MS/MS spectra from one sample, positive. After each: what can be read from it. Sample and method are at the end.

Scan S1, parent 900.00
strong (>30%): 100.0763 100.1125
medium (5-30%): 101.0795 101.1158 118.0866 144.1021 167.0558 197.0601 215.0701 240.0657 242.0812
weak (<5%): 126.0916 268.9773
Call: Low-mass fragments fit 144.1021 C7H14NO2+, 118.0866 C5H12NO2+, 100.1125 C6H14N+, 100.0763 C5H10NO+. Elutes at 2.2 min.

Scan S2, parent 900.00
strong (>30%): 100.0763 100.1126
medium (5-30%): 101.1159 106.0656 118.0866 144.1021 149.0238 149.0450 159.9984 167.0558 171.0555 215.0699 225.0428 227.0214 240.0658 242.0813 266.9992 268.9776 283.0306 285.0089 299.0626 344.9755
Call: Low-mass fragments fit 149.0450 C5H9O5+, 144.1021 C7H14NO2+, 118.0866 C5H12NO2+, 106.0656 C7H8N+, 100.1126 C6H14N+, 100.0763 C5H10NO+. Elutes at 2.3 min.

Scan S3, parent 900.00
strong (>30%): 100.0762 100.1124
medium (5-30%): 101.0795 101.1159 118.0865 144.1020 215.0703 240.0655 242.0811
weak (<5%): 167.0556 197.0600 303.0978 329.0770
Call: Low-mass fragments fit 144.1020 C7H14NO2+, 118.0865 C5H12NO2+, 100.1124 C6H14N+, 100.0762 C5H10NO+. Elutes at 2.2 min.

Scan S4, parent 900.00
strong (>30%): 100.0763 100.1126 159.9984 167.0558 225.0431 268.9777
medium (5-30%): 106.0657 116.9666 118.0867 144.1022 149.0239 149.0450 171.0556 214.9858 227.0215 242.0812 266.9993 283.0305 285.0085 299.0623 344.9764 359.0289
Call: Low-mass fragments fit 149.0450 C5H9O5+, 144.1022 C7H14NO2+, 118.0867 C5H12NO2+, 106.0657 C7H8N+, 100.1126 C6H14N+, 100.0763 C5H10NO+. Elutes at 2.3 min.

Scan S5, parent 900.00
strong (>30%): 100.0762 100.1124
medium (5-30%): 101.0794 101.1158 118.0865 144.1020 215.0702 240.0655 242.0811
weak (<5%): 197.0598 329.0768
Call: Low-mass fragments fit 144.1020 C7H14NO2+, 118.0865 C5H12NO2+, 100.1124 C6H14N+, 100.0762 C5H10NO+. Elutes at 2.1 min.

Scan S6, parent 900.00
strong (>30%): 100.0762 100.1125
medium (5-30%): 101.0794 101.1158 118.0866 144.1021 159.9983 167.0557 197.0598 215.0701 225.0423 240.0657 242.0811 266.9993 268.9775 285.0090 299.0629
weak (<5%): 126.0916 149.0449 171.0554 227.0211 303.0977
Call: Low-mass fragments fit 144.1021 C7H14NO2+, 118.0866 C5H12NO2+, 100.1125 C6H14N+, 100.0762 C5H10NO+. Elutes at 2.2 min.

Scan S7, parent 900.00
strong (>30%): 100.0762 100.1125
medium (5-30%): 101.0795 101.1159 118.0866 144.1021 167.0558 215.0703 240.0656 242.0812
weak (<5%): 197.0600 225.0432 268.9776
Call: Low-mass fragments fit 144.1021 C7H14NO2+, 118.0866 C5H12NO2+, 100.1125 C6H14N+, 100.0762 C5H10NO+. Elutes at 2.2 min.

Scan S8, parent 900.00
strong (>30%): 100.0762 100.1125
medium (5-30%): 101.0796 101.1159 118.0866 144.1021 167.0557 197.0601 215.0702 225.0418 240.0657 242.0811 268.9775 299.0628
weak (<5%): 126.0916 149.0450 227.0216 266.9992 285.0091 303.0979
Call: Low-mass fragments fit 144.1021 C7H14NO2+, 118.0866 C5H12NO2+, 100.1125 C6H14N+, 100.0762 C5H10NO+. Elutes at 2.2 min.

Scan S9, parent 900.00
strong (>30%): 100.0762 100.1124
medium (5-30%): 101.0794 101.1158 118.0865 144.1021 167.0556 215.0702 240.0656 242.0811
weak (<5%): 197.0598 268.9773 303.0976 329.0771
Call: Low-mass fragments fit 144.1021 C7H14NO2+, 118.0865 C5H12NO2+, 100.1124 C6H14N+, 100.0762 C5H10NO+. Elutes at 2.2 min.

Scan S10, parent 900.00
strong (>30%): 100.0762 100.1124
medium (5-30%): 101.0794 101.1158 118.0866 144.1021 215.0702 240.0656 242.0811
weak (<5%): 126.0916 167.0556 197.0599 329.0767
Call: Low-mass fragments fit 144.1021 C7H14NO2+, 118.0866 C5H12NO2+, 100.1124 C6H14N+, 100.0762 C5H10NO+. Elutes at 2.2 min.

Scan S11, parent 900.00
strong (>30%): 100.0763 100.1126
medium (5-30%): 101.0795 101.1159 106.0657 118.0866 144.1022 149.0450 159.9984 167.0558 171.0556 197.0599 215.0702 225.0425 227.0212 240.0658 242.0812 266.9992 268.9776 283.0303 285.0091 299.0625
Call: Low-mass fragments fit 149.0450 C5H9O5+, 144.1022 C7H14NO2+, 118.0866 C5H12NO2+, 106.0657 C7H8N+, 100.1126 C6H14N+, 100.0763 C5H10NO+. Elutes at 2.2 min.

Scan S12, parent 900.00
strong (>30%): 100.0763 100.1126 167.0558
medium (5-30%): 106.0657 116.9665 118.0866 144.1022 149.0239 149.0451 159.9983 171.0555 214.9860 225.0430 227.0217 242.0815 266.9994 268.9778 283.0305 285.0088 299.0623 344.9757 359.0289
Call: Low-mass fragments fit 149.0451 C5H9O5+, 144.1022 C7H14NO2+, 118.0866 C5H12NO2+, 106.0657 C7H8N+, 100.1126 C6H14N+, 100.0763 C5H10NO+. Elutes at 2.3 min.

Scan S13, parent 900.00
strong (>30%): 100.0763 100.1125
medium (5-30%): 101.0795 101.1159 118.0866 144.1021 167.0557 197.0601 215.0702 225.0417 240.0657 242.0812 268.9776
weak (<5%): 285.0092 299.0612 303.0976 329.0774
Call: Low-mass fragments fit 144.1021 C7H14NO2+, 118.0866 C5H12NO2+, 100.1125 C6H14N+. Elutes at 2.2 min.

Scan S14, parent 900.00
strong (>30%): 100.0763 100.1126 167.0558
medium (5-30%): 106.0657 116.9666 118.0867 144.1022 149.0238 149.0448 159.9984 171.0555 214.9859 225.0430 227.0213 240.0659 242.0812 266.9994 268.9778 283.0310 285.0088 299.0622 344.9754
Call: Low-mass fragments fit 149.0448 C5H9O5+, 144.1022 C7H14NO2+, 118.0867 C5H12NO2+, 106.0657 C7H8N+, 100.1126 C6H14N+, 100.0763 C5H10NO+. Elutes at 2.3 min.

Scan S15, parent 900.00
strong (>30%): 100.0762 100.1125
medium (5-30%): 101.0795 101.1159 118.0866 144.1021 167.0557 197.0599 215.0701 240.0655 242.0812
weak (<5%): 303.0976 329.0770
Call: Low-mass fragments fit 144.1021 C7H14NO2+, 118.0866 C5H12NO2+, 100.1125 C6H14N+, 100.0762 C5H10NO+. Elutes at 2.2 min.

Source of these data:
Mass spectrometer: Q Exactive HF
Study design: A mixture of known natural products was analysed to compare data-dependent MS/MS acquisition with all-ion fragmentation on the same instrument. The runs differ only in acquisition mode.
Preparation in this study: Mixture of known natural product standards analysed on a Q Exactive HF with DDA MS/MS or all-ion fragmentation.
Run details: run type: standard; material: mixture of known natural products; method: all ion fragmentation (AIF), Q Exactive HF
Study: DDA MS/MS and AIF of a mixture of known Natural Products.
Tags: DDA, AIF, Natural Products
Accession: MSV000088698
